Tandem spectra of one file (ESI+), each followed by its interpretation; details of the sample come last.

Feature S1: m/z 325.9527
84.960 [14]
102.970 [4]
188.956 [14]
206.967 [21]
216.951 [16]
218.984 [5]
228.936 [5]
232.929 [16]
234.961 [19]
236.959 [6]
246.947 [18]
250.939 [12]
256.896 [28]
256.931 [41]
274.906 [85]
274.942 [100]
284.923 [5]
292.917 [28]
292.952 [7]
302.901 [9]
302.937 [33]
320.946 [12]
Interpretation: Reads as inorganic or metal-containing ion. Confidence 0.80. Observed at 36 s.

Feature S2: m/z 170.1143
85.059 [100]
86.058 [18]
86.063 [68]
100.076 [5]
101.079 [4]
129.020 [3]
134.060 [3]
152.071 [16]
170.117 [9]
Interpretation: Not annotated. Observed at 53 s.

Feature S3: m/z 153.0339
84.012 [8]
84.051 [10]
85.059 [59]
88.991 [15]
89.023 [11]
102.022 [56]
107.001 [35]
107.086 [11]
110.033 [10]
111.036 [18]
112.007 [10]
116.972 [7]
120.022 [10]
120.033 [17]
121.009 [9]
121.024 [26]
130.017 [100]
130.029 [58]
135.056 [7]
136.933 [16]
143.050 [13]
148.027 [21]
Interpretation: Unknown. Observed at 46 s.

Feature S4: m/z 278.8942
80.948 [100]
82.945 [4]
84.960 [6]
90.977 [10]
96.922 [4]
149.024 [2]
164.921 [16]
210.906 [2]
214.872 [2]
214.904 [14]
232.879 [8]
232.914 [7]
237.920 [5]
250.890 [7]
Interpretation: Reads as inorganic or metal-containing ion. Confidence 0.80. Observed at 39 s.

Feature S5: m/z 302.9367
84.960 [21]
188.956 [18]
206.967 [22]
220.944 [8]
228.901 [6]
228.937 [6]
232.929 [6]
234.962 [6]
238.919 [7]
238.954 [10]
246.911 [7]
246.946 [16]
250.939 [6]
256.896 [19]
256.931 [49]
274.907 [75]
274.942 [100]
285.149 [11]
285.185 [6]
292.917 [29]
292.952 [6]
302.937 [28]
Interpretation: Reads as inorganic or metal-containing ion. Confidence 0.65. Observed at 35 s.

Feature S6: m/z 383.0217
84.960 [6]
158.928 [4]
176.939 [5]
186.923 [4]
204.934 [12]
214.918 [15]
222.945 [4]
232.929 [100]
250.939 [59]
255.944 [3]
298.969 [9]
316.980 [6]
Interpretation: Reads as inorganic or metal-containing ion. Confidence 0.80. Observed at 46 s.

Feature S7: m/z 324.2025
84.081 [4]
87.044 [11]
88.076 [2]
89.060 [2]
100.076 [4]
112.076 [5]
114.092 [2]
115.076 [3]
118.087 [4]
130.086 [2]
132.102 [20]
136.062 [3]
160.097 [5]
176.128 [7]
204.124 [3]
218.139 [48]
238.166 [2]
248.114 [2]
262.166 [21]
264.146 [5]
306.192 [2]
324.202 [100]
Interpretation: Candidate ion formulas, none certain: C14H30NO7+ (score 0.88, explains 92%). Under C14H30NO7+: fragments: 306.192 C14H28NO6+, 262.166 C12H24NO5+, 238.166 C10H24NO5+, 218.139 C10H20NO4+, 204.124 C9H18NO4+, 176.128 C8H18NO3+, 160.097 C7H14NO3+, 132.102 C6H14NO2+, 130.086 C6H12NO2+, 118.087 C5H12NO2+, 115.076 C6H11O2+, 114.092 C6H12NO+, 112.076 C6H10NO+, 100.076 C5H10NO+, 89.060 C4H9O2+, 88.076 C4H10NO+, 87.044 C4H7O2+, 84.081 C5H10N+. Observed at 63 s.

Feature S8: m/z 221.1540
81.070 [25] C6H9+
91.054 [25] C7H7+
95.086 [27] C7H11+
105.070 [49] C8H9+
107.086 [29] C8H11+
119.086 [54] C9H11+
133.065 [23] C9H9O+ (loss of C5H12O)
133.101 [49] C10H13+ (loss of C4H8O2)
147.080 [32] C10H11O+ (loss of C4H10O)
147.117 [43] C11H15+ (loss of C3H6O2)
161.060 [26]
161.096 [100] C11H13O+ (loss of C3H8O)
161.133 [56] C12H17+ (loss of C2H4O2)
165.055 [42]
175.075 [44]
175.112 [70] C12H15O+ (loss of C2H6O)
175.148 [35] C13H19+ (loss of CH2O2)
179.106 [41] C11H15O2+ (loss of C3H6)
203.071 [38]
203.107 [46]
203.144 [35] C14H19O+ (loss of H2O)
221.153 [54] C14H21O2+ precursor
Interpretation: The ion is C14H21O2+. This scan alone may not settle the call. Confidence 0.98. Observed at 20 s.

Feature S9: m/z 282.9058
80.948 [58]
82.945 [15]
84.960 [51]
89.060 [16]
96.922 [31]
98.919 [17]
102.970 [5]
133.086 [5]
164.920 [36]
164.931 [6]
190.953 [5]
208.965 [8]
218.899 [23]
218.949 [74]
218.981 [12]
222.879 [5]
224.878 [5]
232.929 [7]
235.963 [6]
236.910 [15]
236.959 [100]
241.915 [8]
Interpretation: Reads as inorganic or metal-containing ion. Confidence 0.80. Observed at 38 s.

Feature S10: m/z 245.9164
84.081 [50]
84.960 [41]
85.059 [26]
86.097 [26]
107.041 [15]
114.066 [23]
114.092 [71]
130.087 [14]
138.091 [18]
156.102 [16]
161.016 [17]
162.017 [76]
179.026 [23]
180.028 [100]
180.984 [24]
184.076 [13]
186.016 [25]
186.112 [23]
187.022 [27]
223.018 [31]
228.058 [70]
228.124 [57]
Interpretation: No annotation. Observed at 41 s.

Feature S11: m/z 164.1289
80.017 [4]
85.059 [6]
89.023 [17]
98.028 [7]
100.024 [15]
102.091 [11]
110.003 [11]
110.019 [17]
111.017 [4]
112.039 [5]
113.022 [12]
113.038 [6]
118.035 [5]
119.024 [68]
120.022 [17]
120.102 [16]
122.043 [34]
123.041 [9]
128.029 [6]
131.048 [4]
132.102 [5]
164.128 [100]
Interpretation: Best ion formula, uncertain: C7H18NO3+. This scan alone may not settle the call. Much of the strong signal is not assigned to this ion. Observed at 40 s.

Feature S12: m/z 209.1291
83.049 [8] C5H7O+
84.960 [14]
87.044 [24] C4H7O2+
89.060 [9]
93.070 [8] C7H9+
100.076 [18] C5H10NO+
101.060 [28] C5H9O2+
103.076 [8] C5H11O2+
107.086 [8] C8H11+
109.076 [29] C6H9N2+
121.065 [5] C8H9O+ (loss of C3H8N2O)
121.101 [6] C9H13+ (loss of C2H4N2O2)
123.092 [17] C7H11N2+ (loss of C4H6O2)
135.081 [7] C9H11O+ (loss of C2H6N2O)
135.117 [7] C10H15+ (loss of CH2N2O2)
145.101 [6]
149.097 [10] C10H13O+ (loss of CH4N2O)
163.112 [8]
191.084 [5]
191.105 [6]
191.143 [7]
209.129 [100] C11H17N2O2+ precursor
Interpretation: Best ion formula, uncertain: C11H17N2O2+. Another ion of the same compound would help confirm this. Confidence 0.82. Observed at 58 s.

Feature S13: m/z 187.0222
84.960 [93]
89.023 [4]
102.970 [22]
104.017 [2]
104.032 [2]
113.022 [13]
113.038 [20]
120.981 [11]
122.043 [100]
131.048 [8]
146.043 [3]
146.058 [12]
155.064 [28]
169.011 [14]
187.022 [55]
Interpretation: Losses from the precursor: H2O to 169.011, C2H2O3 to 113.022. Observed at 48 s.

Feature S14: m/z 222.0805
84.081 [2]
85.029 [26] C4H5O2+
86.060 [7]
88.076 [5]
99.044 [5] C5H7O2+
102.092 [3]
127.039 [5] C6H7O3+ (loss of C2H9NOS)
128.107 [2]
145.050 [100] C6H9O4+ (loss of C2H7NS)
146.118 [46]
158.082 [3]
162.055 [2]
176.091 [3]
176.107 [3]
194.118 [4]
204.103 [5]
205.053 [23] C8H13O4S+ (loss of NH3)
222.078 [10] C8H16NO4S+ precursor
Interpretation: Best ion formula, uncertain: C8H16NO4S+. The call may need more than this one scan. Confidence 0.76. Observed at 64 s.

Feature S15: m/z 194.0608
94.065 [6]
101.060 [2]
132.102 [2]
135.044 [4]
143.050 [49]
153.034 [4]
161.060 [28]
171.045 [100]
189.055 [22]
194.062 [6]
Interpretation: Reads as calcium adduct ion (CaC7H12N3O+). Confidence 0.75. Observed at 41 s.

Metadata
Source given for the study: environmental samples
MS platform: Q Exactive
Sample: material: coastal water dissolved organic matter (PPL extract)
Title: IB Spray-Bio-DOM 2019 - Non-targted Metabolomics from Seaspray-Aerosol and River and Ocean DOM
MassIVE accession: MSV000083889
